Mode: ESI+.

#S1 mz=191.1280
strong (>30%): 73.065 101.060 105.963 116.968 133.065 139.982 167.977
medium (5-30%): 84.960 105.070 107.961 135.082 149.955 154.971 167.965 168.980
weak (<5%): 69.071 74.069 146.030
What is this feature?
Likely formula C9H18O4 ([M+H]+, ion C9H19O4+). Much of the strong signal is not assigned to this ion. RT 165 s.

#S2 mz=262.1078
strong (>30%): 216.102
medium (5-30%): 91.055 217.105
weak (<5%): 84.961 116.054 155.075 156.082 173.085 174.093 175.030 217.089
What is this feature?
Mass differences fit CH2O2 to 216.102. Low-mass fragments fit 91.055 C7H7+. Formula candidates: C14H16NO4+ (48% of fragment height). Top candidate: [M+H]+ of C14H15NO4. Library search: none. RT 184 s.

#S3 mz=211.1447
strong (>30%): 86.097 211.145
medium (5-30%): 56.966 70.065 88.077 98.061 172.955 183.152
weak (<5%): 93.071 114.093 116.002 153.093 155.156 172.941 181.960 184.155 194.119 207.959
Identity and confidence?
Mass differences fit NH3 to 194.119. [M+H]+ of C11H18N2O2; a weak lead is Cyclo(proline-leucine), CC(C)CC1NC(=O)C2CCCN2C1=O or something close to it. Estimated probability 0.61. RT 130 s.
Possible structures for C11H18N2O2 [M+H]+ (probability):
  Cyclo(proline-leucine), CC(C)CC1NC(=O)C2CCCN2C1=O, p=0.61
  CC(C)CC1C(=O)NC2CCCN2C1=O, p=0.04
  something else, p=0.35

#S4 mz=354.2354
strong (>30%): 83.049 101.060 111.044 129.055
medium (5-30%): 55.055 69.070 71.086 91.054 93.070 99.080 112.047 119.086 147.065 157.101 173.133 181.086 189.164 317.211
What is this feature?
Best ion formula, uncertain: C20H33O5+. The selected precursor is its M+1 isotope peak. Estimated probability 0.79. RT 203 s.

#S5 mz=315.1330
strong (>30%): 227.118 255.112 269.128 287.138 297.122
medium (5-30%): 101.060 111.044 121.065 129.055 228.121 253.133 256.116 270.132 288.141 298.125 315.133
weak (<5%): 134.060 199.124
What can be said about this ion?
Mass differences fit H2O to 297.122, CO to 287.138, CH2O2 to 269.128, C2H4O2 to 255.112. Likely formula C17H18N2O4 ([M+H]+, ion C17H19N2O4+). Estimated probability 0.80. RT 201 s.
Possible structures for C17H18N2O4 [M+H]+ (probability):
  C=CC1=C(C)C(=O)NC1=Cc1[nH]c(C=O)c(CCC(=O)O)c1C, p=0.27
  C=CC1=C(C)C(=Cc2[nH]c(C=O)c(CCC(=O)O)c2C)NC1=O, p=0.06
  something else, p=0.67

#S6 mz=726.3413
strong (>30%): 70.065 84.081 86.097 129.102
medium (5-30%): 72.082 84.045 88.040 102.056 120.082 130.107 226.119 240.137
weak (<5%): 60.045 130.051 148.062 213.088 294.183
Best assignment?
Low-mass fragments fit 102.056 C4H8NO2+, 88.040 C3H6NO2+, 86.097 C5H12N+, 84.081 C5H10N+, 84.045 C4H6NO+, 72.082 C4H10N+, 70.065 C4H8N+. Often a marker: 86.097 (leucine or isoleucine immonium), 84.081 (lysine or pipecolate immonium), 70.065 (proline immonium); isomers are possible. No formula scored well. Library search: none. RT 161 s.

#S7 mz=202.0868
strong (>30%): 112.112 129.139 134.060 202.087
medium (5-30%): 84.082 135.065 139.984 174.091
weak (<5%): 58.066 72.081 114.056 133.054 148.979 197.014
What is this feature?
Mass differences fit CO to 174.091. The ion is C12H12NO2+. Much of the strong signal is not assigned to this ion. RT 158 s.

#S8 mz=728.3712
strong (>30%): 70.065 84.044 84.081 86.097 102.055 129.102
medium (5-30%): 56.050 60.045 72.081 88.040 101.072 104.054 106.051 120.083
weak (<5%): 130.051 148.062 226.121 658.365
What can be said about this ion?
Low-mass fragments fit 102.055 C4H8NO2+, 88.040 C3H6NO2+, 86.097 C5H12N+, 84.081 C5H10N+, 84.044 C4H6NO+, 70.065 C4H8N+, 60.045 C2H6NO+, 56.050 C3H6N+. Often a marker: 86.097 (leucine or isoleucine immonium), 84.081 (lysine or pipecolate immonium), 84.044 (glutamate or glutamine fragment); isomers are possible. No formula scored well. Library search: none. RT 143 s.

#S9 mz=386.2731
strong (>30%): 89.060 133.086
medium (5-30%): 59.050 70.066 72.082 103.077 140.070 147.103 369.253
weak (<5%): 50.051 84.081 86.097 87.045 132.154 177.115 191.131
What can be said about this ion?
Likely formula C17H36O8 ([M+NH4]+, ion C17H40NO8+). A better scan would help confirm this. Estimated probability 0.91. RT 156 s.

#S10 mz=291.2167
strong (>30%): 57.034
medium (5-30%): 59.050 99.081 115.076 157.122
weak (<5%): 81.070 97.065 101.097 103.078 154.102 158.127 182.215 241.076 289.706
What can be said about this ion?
[M+H]+ of C15H30O5; a weak lead is C=CCOCC(C)OCC(C)OCC(C)OCC(C)O or something close to it. Estimated probability 0.51. RT 225 s.
Possible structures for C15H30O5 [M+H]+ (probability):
  C=CCOCC(C)OCC(C)OCC(C)OCC(C)O, p=0.40
  2-[2-[2-(2-prop-2-enoxypropoxy)propoxy]propoxy]propan-1-ol, C=CCOC(C)COC(C)COC(C)COC(C)CO, p=0.18
  something else, p=0.42

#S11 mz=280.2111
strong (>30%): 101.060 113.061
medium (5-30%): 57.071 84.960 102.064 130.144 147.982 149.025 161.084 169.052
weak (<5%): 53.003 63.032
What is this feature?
Low-mass fragments fit 57.071 C4H9+. No formula scored well. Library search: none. RT 160 s.

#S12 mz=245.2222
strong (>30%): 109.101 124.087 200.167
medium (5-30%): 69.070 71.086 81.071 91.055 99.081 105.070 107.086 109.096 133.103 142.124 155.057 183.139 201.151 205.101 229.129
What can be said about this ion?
Low-mass fragments fit 109.101 C8H13+, 99.081 C6H11O+, 71.086 C5H11+, 69.070 C5H9+. No formula scored well. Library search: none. RT 198 s.

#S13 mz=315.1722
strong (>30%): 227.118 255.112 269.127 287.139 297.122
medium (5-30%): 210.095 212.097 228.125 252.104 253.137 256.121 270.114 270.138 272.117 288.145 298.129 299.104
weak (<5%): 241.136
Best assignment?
Mass differences fit C2H7N to 270.114. Formula candidates: C18H23N2O3+ (63% of fragment height). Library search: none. RT 193 s.

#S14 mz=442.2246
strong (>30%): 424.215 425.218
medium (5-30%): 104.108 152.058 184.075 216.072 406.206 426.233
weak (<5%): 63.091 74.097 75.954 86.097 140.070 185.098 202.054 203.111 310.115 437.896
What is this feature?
Mass differences fit H2O to 424.215. Low-mass fragments fit 104.108 C5H14NO+. No formula scored well. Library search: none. RT 202 s.

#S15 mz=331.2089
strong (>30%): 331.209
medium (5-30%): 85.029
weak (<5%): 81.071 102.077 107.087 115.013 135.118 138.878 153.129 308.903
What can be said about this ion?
Tentatively PPG (5), CC(O)COC(C)COC(C)COC(C)COC(C)CO (C15H32O6, [M+Na]+). Likely class: Organooxygen compounds. Another ion of the same compound would help confirm this. Estimated probability 0.64. RT 176 s.

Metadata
Species: Mus musculus
Instrument: Q-Exactive
Preparation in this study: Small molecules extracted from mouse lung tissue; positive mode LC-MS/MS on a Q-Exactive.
Setting: In chamber
Time: 6 weeks
Treatment: intermittent hypoxia/hypercapnia (IHH)
Medium: high-fat diet
Latitude and longitude as deposited: 32.84 N, 117.26 W
Genotype: LDLR knockout
Material: lung tissue
Method: positive mode LC-MS/MS, Q-Exactive
Project: Mouse Lung Tissue Extract
Accession: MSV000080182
